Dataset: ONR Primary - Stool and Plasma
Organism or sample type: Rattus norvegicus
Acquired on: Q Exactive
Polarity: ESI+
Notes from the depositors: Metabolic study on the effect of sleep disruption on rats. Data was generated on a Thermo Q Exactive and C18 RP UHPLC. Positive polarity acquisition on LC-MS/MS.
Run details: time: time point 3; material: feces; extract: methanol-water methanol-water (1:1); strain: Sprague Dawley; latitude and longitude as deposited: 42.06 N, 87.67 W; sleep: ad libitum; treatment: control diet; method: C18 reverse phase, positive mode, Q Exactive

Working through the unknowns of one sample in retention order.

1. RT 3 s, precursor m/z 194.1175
58.0659	182	C3H8N+
135.0442	609	C8H7O2+
194.1176	999	C11H16NO2+ precursor
Annotation: [M]+ of C11H16NO2; best candidate, uncertain: (4-carboxyphenyl)methyl-trimethylazanium, C[N+](C)(C)Cc1ccc(C(=O)O)cc1.
Candidates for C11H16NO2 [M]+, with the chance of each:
- (4-carboxyphenyl)methyl-trimethylazanium, C[N+](C)(C)Cc1ccc(C(=O)O)cc1 (0.57)
- (3-carboxyphenyl)methyl-trimethylazanium, C[N+](C)(C)Cc1cccc(C(=O)O)c1 (0.06)
- other (0.37)

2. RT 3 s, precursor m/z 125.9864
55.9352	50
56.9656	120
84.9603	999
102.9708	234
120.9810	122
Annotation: Likely calcium adduct ion: CaC3H4NO2+.

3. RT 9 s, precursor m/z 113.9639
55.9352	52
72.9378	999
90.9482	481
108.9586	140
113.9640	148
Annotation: Likely iron adduct ion: FeC2H4NO+.

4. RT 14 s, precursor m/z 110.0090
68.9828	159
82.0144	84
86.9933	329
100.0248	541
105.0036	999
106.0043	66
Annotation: Likely magnesium adduct ion: MgC3H4NO2+.

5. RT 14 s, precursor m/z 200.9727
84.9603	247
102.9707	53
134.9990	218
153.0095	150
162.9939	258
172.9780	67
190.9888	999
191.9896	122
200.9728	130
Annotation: Likely calcium adduct ion: CaC8H3NO3+.

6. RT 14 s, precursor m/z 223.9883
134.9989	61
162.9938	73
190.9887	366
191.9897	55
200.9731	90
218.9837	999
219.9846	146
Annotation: Likely metal adduct ion.

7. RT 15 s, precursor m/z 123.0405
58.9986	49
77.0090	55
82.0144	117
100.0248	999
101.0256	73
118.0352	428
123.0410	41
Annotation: Likely magnesium adduct ion: MgC4H7N2O+.

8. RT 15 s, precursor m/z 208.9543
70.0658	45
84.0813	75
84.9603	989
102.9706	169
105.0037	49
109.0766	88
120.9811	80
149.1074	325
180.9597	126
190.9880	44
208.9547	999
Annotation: Neutral losses: CO to 180.9597. No confident formula. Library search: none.

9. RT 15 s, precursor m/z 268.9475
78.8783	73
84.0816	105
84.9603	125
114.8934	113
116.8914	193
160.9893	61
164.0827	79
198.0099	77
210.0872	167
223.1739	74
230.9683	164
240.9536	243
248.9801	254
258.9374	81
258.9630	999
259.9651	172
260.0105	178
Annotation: Likely inorganic or metal-containing ion.

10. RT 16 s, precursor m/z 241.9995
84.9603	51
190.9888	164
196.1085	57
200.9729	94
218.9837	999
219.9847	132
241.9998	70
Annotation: Likely inorganic or metal-containing ion.

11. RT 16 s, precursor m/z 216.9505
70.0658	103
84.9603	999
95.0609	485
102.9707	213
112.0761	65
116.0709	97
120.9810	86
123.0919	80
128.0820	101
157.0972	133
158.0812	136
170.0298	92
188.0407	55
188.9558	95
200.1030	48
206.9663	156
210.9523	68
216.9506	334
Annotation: Likely inorganic or metal-containing ion. This scan alone may not settle the call.

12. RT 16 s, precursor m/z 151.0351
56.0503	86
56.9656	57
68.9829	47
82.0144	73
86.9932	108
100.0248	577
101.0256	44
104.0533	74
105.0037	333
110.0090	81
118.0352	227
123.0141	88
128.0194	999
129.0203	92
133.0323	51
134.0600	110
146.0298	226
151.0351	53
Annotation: Likely magnesium adduct ion: MgC5H7N2O2+.

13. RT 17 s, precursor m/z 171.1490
56.9656	90
70.0658	57	C4H8N+
72.0815	59	C4H10N+
84.9604	68
100.0762	999	C5H10NO+
112.0760	114	C6H10NO+
125.0710	50
128.9862	53
146.9965	144
171.1491	480	C9H19N2O+ precursor
Annotation: Ion formula C9H19N2O+; adduct and structure open. This scan alone may not settle the call.

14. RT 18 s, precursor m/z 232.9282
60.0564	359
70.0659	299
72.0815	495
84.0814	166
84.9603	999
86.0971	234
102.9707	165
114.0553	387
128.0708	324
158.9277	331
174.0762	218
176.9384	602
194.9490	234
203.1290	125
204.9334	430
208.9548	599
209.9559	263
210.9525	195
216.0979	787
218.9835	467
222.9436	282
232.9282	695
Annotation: Likely inorganic or metal-containing ion. This scan alone may not settle the call.

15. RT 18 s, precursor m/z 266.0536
70.0658	112	C4H8N+
84.0815	165	C5H10N+
84.9602	167
98.9756	182
101.0603	91	C5H9O2+
110.0716	96	C5H8N3+
116.9860	90	C4H2KN2+
122.0715	999	C6H8N3+
123.0751	101
134.0323	164
144.0479	229
150.0064	313	C4H5KN3O+
158.9961	122	C6H4KN2O+
177.0067	111	C6H6KN2O2+
204.1249	87
208.0603	190
218.9837	176
219.9845	222
220.9818	135
248.0676	98
256.0490	95
266.0523	334	C9H13KN3O4+ precursor
Annotation: [M+K]+ of C9H13N3O4; best candidate, uncertain: Deoxycytidine, N=c1ccn(C2CC(O)C(CO)O2)c(O)n1. This scan alone may not settle the call.
Candidates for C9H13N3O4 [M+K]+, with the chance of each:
- Deoxycytidine, N=c1ccn(C2CC(O)C(CO)O2)c(O)n1 (0.55)
- other (0.45)

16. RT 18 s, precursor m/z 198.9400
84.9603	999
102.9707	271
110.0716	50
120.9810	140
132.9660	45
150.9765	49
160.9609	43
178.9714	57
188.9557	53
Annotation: Likely inorganic or metal-containing ion.

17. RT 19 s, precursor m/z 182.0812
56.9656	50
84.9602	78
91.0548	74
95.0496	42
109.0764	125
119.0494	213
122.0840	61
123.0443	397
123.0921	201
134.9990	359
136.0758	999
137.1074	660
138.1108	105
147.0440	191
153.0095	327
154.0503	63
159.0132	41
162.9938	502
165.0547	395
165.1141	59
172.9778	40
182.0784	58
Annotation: Ion formula C9H12NO3+; adduct and structure open. This scan alone may not settle the call.

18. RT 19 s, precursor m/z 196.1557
84.9603	102
137.1074	999	C8H13N2+
138.1110	43
154.1338	45	C8H16N3+
179.1292	272	C9H15N4+
187.0028	44
196.1560	269	C9H18N5+ precursor
Annotation: Ion C9H18N5+, likely [M+H]+ of C9H17N5; structure open.

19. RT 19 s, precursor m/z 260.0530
70.0659	69	C4H8N+
72.0816	148	C4H10N+
84.0451	120	C4H6NO+
84.0814	999	C5H10N+
84.9603	120
86.0971	695	C5H12N+
95.0609	69
100.0762	101	C5H10NO+
112.1124	111
129.1023	761
130.0499	141	C5H8NO3+
130.0865	503	C6H12NO2+
146.0925	95
147.0764	130
147.1129	825
158.0129	74
188.9556	68
206.9664	112
218.9838	196
236.9592	67
242.1854	76
260.0526	164	C8H15KNO6+ precursor
Annotation: Ion C8H15KNO6+, likely [M+K]+ of C8H15NO6; structure open. This ion alone may not settle the call.

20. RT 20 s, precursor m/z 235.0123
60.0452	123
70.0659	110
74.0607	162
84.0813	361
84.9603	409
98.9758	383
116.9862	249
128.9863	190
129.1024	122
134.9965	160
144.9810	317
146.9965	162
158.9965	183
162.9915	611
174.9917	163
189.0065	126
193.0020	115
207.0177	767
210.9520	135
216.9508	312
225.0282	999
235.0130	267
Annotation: Likely calcium adduct ion: CaC6H11O7+.

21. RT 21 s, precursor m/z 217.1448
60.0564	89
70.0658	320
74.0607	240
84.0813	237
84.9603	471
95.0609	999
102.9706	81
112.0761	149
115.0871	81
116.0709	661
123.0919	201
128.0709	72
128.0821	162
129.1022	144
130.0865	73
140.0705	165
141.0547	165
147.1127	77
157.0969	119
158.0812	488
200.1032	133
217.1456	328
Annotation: Small ions: 123.0919 C7H11N2+, 95.0609 C5H7N2+, 84.0813 C5H10N+, 70.0658 C4H8N+. Commonly read as 84.0813 (lysine or pipecolate immonium), 70.0658 (proline immonium), though other structures fit. No confident formula. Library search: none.

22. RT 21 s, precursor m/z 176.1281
55.0551	170	C4H7+
58.0659	197	C3H8N+
59.0499	35	C3H7O+
60.0564	209
70.0658	352	C4H8N+
71.0691	41
72.0814	70	C4H10N+
76.0764	178	C3H10NO+
82.0658	49	C5H8N+
83.0497	106	C5H7O+
84.0813	31	C5H10N+
101.0602	463	C5H9O2+
112.1124	265	C7H14N+
113.0713	31
116.0709	164	C5H10NO2+
130.0975	64
140.1070	669	C8H14NO+
141.1105	31
158.0926	44
158.1176	201	C8H16NO2+
159.0766	43
176.1281	999	C8H18NO3+ precursor
Annotation: [M+H]+ of C8H17NO3; best candidate, uncertain: 5-(2-hydroxypropylamino)pentanoic acid, CC(O)CNCCCCC(=O)O.
Candidates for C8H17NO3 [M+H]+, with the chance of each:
- 5-(2-hydroxypropylamino)pentanoic acid, CC(O)CNCCCCC(=O)O (0.62)
- 5-(3-hydroxypropylamino)pentanoic acid, O=C(O)CCCCNCCCO (0.09)
- other (0.29)
